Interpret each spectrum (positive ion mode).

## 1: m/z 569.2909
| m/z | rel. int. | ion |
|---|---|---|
| 101.0719 | 27 | C4H9N2O+ |
| 105.8577 | 15 |  |
| 110.0712 | 22 | C5H8N3+ |
| 129.1054 | 22 |  |
| 185.0959 | 35 | C13H13O+ |
| 195.0798 | 19 | C14H11O+ |
| 196.1441 | 26 | C10H18N3O+ |
| 213.0856 | 16 |  |
| 226.1221 | 43 | C15H16NO+ |
| 230.1102 | 23 |  |
| 240.1300 | 16 | C6H18N5O5+ |
| 339.2073 | 22 | C21H27N2O2+ |
| 341.1465 | 100 | C14H21N4O6+ |
| 342.1402 | 21 | C13H20N5O6+ |
| 427.2398 | 18 | C16H35N4O9+ |
| 454.2284 | 37 | C20H32N5O7+ |
| 455.2300 | 26 |  |
| 472.8126 | 15 |  |
| 489.2003 | 15 |  |
| 499.2584 | 16 |  |
| 501.2146 | 15 |  |
| 558.8342 | 19 |  |
Call: Likely formula C25H40N6O9 ([M+H]+, ion C25H41N6O9+). This scan alone may not settle the call. Retention time: 2.9 min.
Chance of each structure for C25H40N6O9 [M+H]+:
  CCC(C)C(NC(=O)C(CCC(N)=O)NC(=O)C1CCCN1C(=O)C(N)CC(=O)O)C(=O)N1CCCC1C(=O)O (in silico), p=0.10
  CC(C)CC(NC(=O)C(CCC(N)=O)NC(=O)C1CCCN1C(=O)C(N)CC(=O)O)C(=O)N1CCCC1C(=O)O (in silico), p=0.07
  none of these, p=0.83

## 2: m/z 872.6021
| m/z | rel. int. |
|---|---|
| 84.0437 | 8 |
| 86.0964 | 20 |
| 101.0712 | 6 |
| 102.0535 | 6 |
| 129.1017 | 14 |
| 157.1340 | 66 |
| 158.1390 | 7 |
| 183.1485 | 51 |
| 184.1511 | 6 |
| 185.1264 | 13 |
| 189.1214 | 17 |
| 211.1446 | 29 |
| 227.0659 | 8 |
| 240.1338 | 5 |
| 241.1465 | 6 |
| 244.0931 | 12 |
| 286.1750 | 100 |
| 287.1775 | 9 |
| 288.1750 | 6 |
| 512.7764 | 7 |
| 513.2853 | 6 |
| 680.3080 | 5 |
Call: By mass alone: 102.0535 C4H8NO2+, 101.0712 C4H9N2O+, 86.0964 C5H12N+. Possible markers: 86.0964 (leucine or isoleucine immonium). Retention time: 3.7 min.

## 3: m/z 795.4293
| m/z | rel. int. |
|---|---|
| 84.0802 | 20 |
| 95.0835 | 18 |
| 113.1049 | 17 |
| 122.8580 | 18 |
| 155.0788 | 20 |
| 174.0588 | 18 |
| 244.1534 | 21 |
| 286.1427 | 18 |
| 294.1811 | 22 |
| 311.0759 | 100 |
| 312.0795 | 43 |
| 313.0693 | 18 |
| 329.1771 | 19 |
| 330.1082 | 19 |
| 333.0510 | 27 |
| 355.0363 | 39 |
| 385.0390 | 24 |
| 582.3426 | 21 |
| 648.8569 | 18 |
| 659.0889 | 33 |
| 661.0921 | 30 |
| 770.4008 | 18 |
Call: By mass alone: 84.0802 C5H10N+. Possible markers: 84.0802 (lysine or pipecolate immonium). Retention time: 3.9 min.

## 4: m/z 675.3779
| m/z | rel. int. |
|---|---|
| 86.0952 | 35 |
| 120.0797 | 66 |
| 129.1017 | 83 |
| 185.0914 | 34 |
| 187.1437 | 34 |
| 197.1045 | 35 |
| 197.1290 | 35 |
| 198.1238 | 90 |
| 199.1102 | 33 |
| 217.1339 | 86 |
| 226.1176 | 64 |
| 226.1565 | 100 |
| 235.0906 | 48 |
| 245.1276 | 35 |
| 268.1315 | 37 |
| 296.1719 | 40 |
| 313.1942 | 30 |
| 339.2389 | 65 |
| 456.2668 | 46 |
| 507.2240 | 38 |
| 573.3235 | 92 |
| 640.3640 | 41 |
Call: By mass alone: 86.0952 C5H12N+. Possible markers: 86.0952 (leucine or isoleucine immonium). Retention time: 4.1 min.

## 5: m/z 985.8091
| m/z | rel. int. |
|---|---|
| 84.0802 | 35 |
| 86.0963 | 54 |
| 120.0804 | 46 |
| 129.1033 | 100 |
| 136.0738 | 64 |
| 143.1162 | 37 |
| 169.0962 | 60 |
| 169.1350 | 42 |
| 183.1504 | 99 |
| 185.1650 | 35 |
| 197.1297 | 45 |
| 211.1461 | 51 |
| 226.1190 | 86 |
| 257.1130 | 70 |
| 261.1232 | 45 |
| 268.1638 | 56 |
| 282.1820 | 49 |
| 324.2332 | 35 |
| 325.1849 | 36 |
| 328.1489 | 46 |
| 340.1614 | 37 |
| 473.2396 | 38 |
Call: By mass alone: 86.0963 C5H12N+, 84.0802 C5H10N+. Possible markers: 86.0963 (leucine or isoleucine immonium), 84.0802 (lysine or pipecolate immonium). Retention time: 4.5 min.

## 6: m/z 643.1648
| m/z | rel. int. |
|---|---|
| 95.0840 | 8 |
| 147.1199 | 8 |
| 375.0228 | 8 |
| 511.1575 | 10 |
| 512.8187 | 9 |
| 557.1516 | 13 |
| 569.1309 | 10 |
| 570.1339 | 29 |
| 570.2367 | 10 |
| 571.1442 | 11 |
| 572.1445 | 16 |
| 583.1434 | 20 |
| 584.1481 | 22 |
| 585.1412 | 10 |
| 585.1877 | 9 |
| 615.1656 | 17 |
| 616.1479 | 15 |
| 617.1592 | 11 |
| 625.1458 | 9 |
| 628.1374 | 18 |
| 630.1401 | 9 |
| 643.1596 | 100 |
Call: Precursor loses CO to 615.1656, C2H4O2 to 583.1434. Retention time: 6.1 min.

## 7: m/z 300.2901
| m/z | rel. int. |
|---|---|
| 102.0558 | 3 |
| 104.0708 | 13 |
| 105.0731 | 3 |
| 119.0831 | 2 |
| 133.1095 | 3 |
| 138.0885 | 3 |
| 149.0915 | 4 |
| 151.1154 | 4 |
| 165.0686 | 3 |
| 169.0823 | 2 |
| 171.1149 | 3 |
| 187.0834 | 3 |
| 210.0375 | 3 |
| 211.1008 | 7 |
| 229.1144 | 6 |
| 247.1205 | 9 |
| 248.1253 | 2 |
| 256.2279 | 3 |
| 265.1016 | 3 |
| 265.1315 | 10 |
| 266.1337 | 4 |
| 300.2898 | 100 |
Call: Ion formula probably C18H38NO2+. Retention time: 6.1 min.

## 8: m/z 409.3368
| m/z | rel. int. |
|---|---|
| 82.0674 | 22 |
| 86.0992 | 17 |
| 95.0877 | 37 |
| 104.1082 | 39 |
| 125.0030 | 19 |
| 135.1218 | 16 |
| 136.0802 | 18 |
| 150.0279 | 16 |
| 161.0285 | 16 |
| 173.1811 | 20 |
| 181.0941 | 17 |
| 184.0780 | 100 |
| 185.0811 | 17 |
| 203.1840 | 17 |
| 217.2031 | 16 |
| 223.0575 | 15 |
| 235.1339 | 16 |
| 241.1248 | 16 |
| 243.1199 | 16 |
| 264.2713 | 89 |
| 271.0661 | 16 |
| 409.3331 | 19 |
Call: By mass alone: 104.1082 C5H14NO+. Possible markers: 104.1082 (choline). Retention time: 9.1 min.

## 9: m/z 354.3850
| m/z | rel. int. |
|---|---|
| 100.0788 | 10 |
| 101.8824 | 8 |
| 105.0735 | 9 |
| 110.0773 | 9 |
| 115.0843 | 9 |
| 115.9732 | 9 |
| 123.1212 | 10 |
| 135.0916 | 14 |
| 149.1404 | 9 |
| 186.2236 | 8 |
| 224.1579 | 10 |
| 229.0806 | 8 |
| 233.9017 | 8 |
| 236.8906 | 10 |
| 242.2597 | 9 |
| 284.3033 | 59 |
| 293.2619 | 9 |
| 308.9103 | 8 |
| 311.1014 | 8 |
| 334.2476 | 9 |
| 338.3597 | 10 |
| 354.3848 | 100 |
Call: By mass alone: 149.1404 C5H17N4O+. Retention time: 9.5 min.

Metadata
Source: Homo sapiens
Acquired on: maXis
Study design: Untargeted LC-MS metabolomics of human breast milk samples to detect maternal drugs and dietary compounds in milk. The runs are milk samples from mothers plus blanks; there is no experimental group design.
Material: breast milk
Method: RPLC positive mode, maXis impact HD
Dataset: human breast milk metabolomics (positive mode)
